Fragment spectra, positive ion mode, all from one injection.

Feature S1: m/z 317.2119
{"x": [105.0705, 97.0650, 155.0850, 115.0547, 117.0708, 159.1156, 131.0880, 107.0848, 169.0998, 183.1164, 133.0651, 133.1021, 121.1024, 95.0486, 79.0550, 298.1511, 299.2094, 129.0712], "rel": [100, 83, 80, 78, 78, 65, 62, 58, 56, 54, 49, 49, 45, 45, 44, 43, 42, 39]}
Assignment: The ion is C20H29O3+. tR 3.8 min.

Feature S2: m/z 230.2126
{"x": [230.2120, 202.2174, 212.2006, 203.2262, 90.0561, 212.1682, 209.2001, 219.1233, 212.0864, 164.9109, 188.9765, 141.0714, 198.1780, 213.2047, 85.1022, 170.1583, 185.2094, 99.0472], "rel": [100, 25, 11, 5, 2, 2, 2, 2, 2, 1, 1, 1, 1, 1, 1, 1, 1, 1], "assignment": ["precursor", "C12H28NO+ (loss of CO)", "", "", "C3H8NO2+ (loss of C10H20)", "", "", "", "", "", "", "", "", "", "", "", "", ""]}
Assignment: C13H28NO2+; most likely C13H27NO2 as [M+H]+. No structure assigned. A better scan would help confirm this. (p = 0.92). tR 3.9 min.

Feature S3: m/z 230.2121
{"x": [230.2112, 202.2177, 212.1995, 184.2074, 203.2197, 211.1567, 83.0845, 172.8770, 113.0971, 81.0728, 84.9819, 90.0555, 184.1214, 213.1927, 184.1660, 214.2092, 194.1603, 185.2092], "rel": [100, 33, 15, 6, 3, 2, 1, 1, 1, 1, 1, 1, 1, 1, 1, 1, 1, 1], "assignment": ["precursor", "C12H28NO+ (loss of CO)", "", "C12H26N+ (loss of CH2O2)", "", "", "", "", "", "", "", "", "", "", "", "", "", ""]}
Assignment: Best ion formula, uncertain: C13H28NO2+. The call may need more than this one scan. (p = 0.83). tR 3.9 min.

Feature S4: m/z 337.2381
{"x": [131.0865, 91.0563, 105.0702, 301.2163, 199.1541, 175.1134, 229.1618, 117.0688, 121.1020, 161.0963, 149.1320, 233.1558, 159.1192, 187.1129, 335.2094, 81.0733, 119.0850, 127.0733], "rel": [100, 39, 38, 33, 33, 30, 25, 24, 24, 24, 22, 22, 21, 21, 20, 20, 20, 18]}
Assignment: The ion is C20H33O4+. tR 3.8 min.

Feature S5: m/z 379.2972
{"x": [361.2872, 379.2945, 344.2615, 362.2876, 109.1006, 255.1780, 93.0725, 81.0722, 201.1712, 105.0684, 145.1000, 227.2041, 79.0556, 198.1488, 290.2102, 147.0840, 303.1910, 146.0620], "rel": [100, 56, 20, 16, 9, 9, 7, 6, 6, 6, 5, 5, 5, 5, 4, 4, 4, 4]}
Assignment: Precursor loses H2O to 361.2872, H2O + NH3 to 344.2615. Formula candidates: C22H39N2O3+ (33% of fragment height); C20H44O4P+ (25% of fragment height). If right, neutral C22H38N2O3, [M+H]+. Assuming C22H39N2O3+: assigned ions: 361.2872 C22H37N2O2+, 344.2615 C22H34NO2+, 79.0556 C6H7+. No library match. tR 3.7 min.

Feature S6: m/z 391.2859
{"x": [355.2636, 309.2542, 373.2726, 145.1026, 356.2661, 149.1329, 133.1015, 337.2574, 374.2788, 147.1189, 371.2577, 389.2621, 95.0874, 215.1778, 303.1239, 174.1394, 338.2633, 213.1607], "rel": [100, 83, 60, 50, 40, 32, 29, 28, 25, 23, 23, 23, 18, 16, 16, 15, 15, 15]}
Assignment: The ion is C24H39O4+. A better scan would help confirm this. tR 3.8 min.

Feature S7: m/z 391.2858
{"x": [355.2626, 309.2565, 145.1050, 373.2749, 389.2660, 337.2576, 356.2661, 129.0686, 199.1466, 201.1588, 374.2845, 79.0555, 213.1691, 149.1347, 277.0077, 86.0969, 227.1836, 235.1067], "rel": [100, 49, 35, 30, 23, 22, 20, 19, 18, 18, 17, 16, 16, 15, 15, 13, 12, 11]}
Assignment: Precursor loses H2O to 373.2749. Small ions: 86.0969 C5H12N+, 79.0555 C6H7+. No formula scored well. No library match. tR 3.8 min.

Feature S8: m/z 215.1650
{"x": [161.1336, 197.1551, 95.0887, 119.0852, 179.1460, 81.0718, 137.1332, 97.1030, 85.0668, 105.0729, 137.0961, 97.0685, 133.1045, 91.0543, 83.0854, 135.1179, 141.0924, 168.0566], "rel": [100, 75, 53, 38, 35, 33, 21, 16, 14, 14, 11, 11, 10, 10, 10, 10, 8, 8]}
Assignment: The ion is C12H23O3+. This ion alone may not settle the call. tR 3.9 min.

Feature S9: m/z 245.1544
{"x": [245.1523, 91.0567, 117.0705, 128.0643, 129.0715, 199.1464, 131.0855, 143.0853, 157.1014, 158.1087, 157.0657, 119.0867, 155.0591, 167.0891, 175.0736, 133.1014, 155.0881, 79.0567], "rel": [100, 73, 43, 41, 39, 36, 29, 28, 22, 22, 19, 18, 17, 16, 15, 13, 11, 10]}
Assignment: Small ions: 157.1014 C12H13+, 133.1014 C10H13+, 131.0855 C10H11+, 129.0715 C10H9+, 119.0867 C9H11+, 117.0705 C9H9+. No formula scored well. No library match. tR 3.8 min.

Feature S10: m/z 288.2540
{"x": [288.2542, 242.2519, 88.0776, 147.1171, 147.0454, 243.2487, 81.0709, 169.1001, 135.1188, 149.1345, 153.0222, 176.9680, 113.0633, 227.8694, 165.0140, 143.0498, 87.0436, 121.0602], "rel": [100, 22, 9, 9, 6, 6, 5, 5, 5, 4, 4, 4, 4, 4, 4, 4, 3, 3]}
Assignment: Best ion formula, uncertain: C16H34NO3+. tR 3.7 min.

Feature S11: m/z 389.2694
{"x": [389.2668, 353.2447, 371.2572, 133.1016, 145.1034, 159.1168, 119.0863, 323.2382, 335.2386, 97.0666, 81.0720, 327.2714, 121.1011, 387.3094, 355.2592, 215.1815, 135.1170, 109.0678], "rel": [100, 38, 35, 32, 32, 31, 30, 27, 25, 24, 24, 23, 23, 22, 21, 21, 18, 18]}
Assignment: Precursor loses 3 H2O to 335.2386. Small ions: 135.1170 C10H15+, 133.1016 C10H13+, 121.1011 C9H13+, 119.0863 C9H11+. No formula scored well. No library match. tR 3.7 min.

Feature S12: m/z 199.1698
{"x": [163.1488, 181.1592, 125.0996, 83.0888, 107.0857, 95.0901, 93.0703, 83.0517, 97.0672, 87.0831, 175.0773, 170.1012, 120.0909, 111.0815, 143.1047, 109.0970, 199.1685, 116.9282], "rel": [100, 74, 36, 31, 28, 25, 25, 23, 18, 17, 16, 15, 15, 14, 14, 13, 13, 12], "assignment": ["C12H19+ (loss of 2 H2O)", "C12H21O+ (loss of H2O)", "", "", "C8H11+ (loss of C4H12O2)", "", "C7H9+ (loss of C5H14O2)", "", "", "", "", "", "", "C7H11O+ (loss of C5H12O)", "", "", "precursor", ""]}
Assignment: C12H23O2+; most likely C12H22O2 as [M+H]+. No structure assigned. Class: Lactones. (p = 0.87). tR 3.7 min.
Ranked candidates for C12H22O2 [M+H]+: 7-Hexyloxepan-2-one, CCCCCCC1CCCCC(=O)O1 0.28; 5-Dodecanolide, CCCCCCCC1CCCC(=O)O1 0.13; 10-Methylundecan-5-olide, CC(C)CCCCC1CCCC(=O)O1 0.06; gamma-Dodecalactone, CCCCCCCCC1CCC(=O)O1 0.05; not listed 0.48

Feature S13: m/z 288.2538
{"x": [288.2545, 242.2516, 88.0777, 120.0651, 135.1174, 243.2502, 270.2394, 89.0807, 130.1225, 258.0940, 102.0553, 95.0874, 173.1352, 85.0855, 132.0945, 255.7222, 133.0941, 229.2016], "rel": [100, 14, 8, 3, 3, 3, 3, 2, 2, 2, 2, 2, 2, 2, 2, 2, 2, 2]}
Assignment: The ion is C16H34NO3+. tR 3.7 min.

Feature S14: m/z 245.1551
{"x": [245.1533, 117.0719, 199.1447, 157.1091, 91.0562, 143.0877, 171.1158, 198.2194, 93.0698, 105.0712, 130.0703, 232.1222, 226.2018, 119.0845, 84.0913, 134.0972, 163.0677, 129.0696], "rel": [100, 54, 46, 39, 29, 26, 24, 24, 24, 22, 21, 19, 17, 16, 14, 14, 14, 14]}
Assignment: The ion is C16H21O2+. A better scan would help confirm this. Some main peaks are unassigned, so the spectrum may be mixed. tR 3.8 min.

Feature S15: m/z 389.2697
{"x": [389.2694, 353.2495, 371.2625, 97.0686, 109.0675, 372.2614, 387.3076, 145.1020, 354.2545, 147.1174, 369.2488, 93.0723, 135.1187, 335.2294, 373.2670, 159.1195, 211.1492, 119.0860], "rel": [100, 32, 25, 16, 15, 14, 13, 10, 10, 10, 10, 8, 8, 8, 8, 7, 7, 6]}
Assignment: The ion is C24H37O4+. tR 3.7 min.

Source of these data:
Sample origin: Homo sapiens
Mass spectrometer: maXis
Preparation in this study: Fecal extracts analysed by untargeted LC-MS/MS on a Bruker maXis qTOF mass spectrometer.
Study design: Fecal samples from American Gut participants were profiled by untargeted LC-MS/MS to demonstrate feature-based molecular networking. Participants are grouped by how many types of plants they eat per week, and other lifestyle factors are recorded.
Method: maXis qTOF LC-MS/MS
Plant types per week: fewer than 5
Material: feces
Project: Feature-Based Molecular Networking Workshop - American Gut subset with metadata for plant consumption
Tags: AMG, workshop, feature-based molecular networking
